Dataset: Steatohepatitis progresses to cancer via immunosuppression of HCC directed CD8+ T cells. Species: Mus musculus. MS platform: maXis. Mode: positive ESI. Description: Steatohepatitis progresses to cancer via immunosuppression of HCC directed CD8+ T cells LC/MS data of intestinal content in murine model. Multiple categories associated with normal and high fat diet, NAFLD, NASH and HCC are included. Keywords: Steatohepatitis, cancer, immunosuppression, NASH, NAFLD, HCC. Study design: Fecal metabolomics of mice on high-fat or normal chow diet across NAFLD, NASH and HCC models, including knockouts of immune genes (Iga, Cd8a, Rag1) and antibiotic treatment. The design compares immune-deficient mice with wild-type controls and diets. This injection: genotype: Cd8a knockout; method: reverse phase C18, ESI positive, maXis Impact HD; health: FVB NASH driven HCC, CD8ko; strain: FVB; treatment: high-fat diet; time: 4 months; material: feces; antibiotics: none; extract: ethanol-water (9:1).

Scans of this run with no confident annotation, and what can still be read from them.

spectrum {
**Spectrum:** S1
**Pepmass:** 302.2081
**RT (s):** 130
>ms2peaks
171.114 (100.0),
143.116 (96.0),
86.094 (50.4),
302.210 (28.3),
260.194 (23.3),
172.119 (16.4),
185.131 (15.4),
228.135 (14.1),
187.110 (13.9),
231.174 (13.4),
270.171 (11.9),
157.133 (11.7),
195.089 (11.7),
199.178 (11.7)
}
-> Tentative composition C14H28N3O4+. A better scan would help confirm this.

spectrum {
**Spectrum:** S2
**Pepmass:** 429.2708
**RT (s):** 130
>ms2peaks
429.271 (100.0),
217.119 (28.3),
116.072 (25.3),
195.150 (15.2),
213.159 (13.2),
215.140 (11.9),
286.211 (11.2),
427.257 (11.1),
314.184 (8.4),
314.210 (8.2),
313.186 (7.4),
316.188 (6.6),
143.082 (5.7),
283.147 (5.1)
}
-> The ion is C20H37N4O6+. A better scan would help confirm this.

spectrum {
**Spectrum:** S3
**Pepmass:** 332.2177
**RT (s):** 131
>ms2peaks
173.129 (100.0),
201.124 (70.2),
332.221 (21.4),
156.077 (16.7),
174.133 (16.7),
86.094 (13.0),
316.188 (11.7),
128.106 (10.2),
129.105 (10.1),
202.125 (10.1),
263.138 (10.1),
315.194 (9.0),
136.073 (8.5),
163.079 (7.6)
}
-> Likely formula C15H29N3O5 ([M+H]+, ion C15H30N3O5+).

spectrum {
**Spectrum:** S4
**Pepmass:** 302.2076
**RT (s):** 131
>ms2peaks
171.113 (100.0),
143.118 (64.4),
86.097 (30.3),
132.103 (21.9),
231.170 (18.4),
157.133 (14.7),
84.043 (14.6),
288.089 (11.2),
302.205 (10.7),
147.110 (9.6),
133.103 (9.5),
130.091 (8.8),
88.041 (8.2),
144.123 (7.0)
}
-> Likely formula C14H27N3O4 ([M+H]+, ion C14H28N3O4+). A better scan would help confirm this. Confidence 0.91.
Possible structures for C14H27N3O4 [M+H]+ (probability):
- Ala-Leu-Val, CC(C)CC(NC(=O)C(C)N)C(=O)NC(C(=O)O)C(C)C (0.16)
- Ala-Ile-Val, CCC(C)C(NC(=O)C(C)N)C(=O)NC(C(=O)O)C(C)C (0.08)
- Ala-Val-Leu, CC(C)CC(NC(=O)C(NC(=O)C(C)N)C(C)C)C(=O)O (0.03)
- none of these (0.73)
Peak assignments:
- 86.097 C5H12N+
- 143.118 C7H15N2O+ loss of C7H13NO3
- 157.133 C8H17N2O+ loss of C6H11NO3
- 171.113 C8H15N2O2+ loss of C6H13NO2
- 231.170 C11H23N2O3+ loss of C3H5NO
- 302.205 C14H28N3O4+ precursor

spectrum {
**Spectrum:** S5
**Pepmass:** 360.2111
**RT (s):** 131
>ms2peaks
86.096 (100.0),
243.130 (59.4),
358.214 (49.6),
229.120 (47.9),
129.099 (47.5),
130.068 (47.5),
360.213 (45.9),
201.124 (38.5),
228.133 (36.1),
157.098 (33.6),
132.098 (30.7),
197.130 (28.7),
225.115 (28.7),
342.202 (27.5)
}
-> The ion is C16H30N3O6+. A better scan would help confirm this.

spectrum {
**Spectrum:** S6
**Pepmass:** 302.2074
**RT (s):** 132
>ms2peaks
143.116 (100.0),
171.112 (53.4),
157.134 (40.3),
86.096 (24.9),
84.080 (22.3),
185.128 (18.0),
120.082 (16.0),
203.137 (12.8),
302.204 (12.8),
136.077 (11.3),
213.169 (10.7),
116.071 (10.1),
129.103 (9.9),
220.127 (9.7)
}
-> Likely formula C14H27N3O4 ([M+H]+, ion C14H28N3O4+). A better scan would help confirm this. Confidence 0.93.
Possible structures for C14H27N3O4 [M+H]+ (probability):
- Ala-Leu-Val, CC(C)CC(NC(=O)C(C)N)C(=O)NC(C(=O)O)C(C)C (0.16)
- Ala-Ile-Val, CCC(C)C(NC(=O)C(C)N)C(=O)NC(C(=O)O)C(C)C (0.08)
- Ala-Val-Leu, CC(C)CC(NC(=O)C(NC(=O)C(C)N)C(C)C)C(=O)O (0.03)
- none of these (0.73)
Peak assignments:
- 84.080 C5H10N+
- 86.096 C5H12N+
- 116.071 C5H10NO2+ loss of C9H18N2O2
- 129.103 C6H13N2O+ loss of C8H15NO3
- 157.134 C8H17N2O+ loss of C6H11NO3
- 171.112 C8H15N2O2+ loss of C6H13NO2
- 185.128 C9H17N2O2+ loss of C5H11NO2
- 302.204 C14H28N3O4+ precursor

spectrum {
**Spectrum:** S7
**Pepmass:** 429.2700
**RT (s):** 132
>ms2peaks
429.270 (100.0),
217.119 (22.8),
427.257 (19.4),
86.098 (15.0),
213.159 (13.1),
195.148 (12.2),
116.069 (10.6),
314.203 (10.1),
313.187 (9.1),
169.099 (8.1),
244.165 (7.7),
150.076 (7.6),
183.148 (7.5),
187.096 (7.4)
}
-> The ion is C20H37N4O6+. A better scan would help confirm this.

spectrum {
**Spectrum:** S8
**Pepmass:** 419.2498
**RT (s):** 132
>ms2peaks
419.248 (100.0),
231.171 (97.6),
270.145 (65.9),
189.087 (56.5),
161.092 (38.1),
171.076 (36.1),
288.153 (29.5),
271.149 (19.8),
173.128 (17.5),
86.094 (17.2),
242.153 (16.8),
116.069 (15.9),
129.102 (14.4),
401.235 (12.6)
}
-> Tentative composition C18H35N4O7+. Confidence 0.79.
Possible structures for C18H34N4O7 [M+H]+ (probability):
- CC(C)CC(NC(=O)C(NC(=O)C(NC(=O)C(N)CO)C(C)O)C(C)C)C(=O)O (0.15)
- CCC(C)C(NC(=O)C(NC(=O)C(NC(=O)C(N)CO)C(C)O)C(C)C)C(=O)O (in silico) (0.03)
- none of these (0.82)
Peak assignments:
- 129.102 C6H13N2O+
- 161.092 C6H13N2O3+
- 171.076 C7H11N2O3+
- 173.128 C8H17N2O2+
- 189.087 C7H13N2O4+
- 231.171 C11H23N2O3+ loss of C7H12N2O4
- 270.145 C12H20N3O4+ loss of C6H15NO3
- 419.248 C18H35N4O7+ precursor

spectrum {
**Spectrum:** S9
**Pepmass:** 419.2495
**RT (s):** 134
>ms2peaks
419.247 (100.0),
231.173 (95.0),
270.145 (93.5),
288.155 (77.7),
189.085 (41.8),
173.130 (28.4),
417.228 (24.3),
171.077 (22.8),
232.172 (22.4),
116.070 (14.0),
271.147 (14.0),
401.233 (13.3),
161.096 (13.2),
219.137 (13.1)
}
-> By mass alone: 171.077 C7H11N2O3+, 116.070 C5H10NO2+. Formula: undetermined. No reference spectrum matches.

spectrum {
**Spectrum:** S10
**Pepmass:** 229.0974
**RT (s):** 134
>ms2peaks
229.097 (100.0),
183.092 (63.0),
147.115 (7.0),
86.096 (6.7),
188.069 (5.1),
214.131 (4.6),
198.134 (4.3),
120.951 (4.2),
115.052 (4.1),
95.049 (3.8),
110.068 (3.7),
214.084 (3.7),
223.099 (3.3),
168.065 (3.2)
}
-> Tentatively CC1=NC(C(=O)O)Cc2c1[nH]c1ccccc21 (C13H12N2O2, [M+H]+). A better scan would help confirm this. Confidence 0.56.
Possible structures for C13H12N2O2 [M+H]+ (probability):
- CC1=NC(C(=O)O)Cc2c1[nH]c1ccccc21 (0.56)
- none of these (0.44)
Peak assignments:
- 95.049 C6H7O+ loss of C7H6N2O
- 183.092 C12H11N2+ loss of CH2O2
- 229.097 C13H13N2O2+ precursor

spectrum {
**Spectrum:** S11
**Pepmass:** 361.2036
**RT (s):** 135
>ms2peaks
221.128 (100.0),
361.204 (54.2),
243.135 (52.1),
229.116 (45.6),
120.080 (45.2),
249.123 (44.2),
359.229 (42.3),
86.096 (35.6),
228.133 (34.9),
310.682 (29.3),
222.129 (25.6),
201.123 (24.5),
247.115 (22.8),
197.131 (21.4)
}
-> By mass alone: 86.096 C5H12N+. Commonly read as 86.096 (leucine or isoleucine immonium), though other structures fit. Formula: undetermined. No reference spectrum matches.

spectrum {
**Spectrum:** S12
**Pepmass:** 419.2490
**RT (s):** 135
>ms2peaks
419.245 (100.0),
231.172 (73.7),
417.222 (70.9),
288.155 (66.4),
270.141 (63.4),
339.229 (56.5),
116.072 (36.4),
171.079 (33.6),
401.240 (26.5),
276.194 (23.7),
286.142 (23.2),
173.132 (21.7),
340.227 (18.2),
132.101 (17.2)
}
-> Neutral losses: H2O to 401.240. By mass alone: 173.132 C13H17+. Formula: undetermined. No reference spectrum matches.

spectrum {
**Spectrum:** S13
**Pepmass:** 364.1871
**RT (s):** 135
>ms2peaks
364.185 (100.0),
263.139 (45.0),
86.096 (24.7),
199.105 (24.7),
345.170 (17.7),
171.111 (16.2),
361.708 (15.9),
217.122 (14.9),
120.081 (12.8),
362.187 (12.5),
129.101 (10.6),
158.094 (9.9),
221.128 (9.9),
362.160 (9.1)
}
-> Tentative composition C18H26N3O5+. A better scan would help confirm this.

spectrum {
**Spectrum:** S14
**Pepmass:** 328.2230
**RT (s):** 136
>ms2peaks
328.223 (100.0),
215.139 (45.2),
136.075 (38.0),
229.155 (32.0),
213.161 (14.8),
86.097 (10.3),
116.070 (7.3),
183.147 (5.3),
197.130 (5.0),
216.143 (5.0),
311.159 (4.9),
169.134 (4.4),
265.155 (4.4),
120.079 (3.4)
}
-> Tentatively Ile-Pro-Val, CCC(C)C(N)C(=O)N1CCCC1C(=O)NC(C(=O)O)C(C)C or a related isomer (C16H29N3O4, [M+H]+). Confidence 0.51.
Possible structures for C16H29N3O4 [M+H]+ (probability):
- Ile-Pro-Val, CCC(C)C(N)C(=O)N1CCCC1C(=O)NC(C(=O)O)C(C)C (0.14)
- Leu-Pro-Val, CC(C)CC(N)C(=O)N1CCCC1C(=O)NC(C(=O)O)C(C)C (0.06)
- Leu-Val-Pro, CC(C)CC(N)C(=O)NC(C(=O)N1CCCC1C(=O)O)C(C)C (0.03)
- none of these (0.77)
Peak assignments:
- 86.097 C5H12N+
- 116.070 C5H10NO2+
- 136.075 C8H10NO+ loss of C8H20N2O3
- 169.134 C9H17N2O+ loss of C7H13NO3
- 215.139 C10H19N2O3+ loss of C6H11NO
- 229.155 C11H21N2O3+ loss of C5H9NO
- 265.155 C14H21N2O3+ loss of C2H9NO
- 328.223 C16H30N3O4+ precursor

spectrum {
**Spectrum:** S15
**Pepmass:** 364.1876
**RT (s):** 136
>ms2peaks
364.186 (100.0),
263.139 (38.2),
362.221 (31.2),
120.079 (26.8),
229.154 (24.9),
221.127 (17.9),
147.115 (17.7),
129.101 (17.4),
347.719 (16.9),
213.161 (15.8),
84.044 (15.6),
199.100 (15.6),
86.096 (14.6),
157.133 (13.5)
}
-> Tentative composition C18H26N3O5+. A better scan would help confirm this.
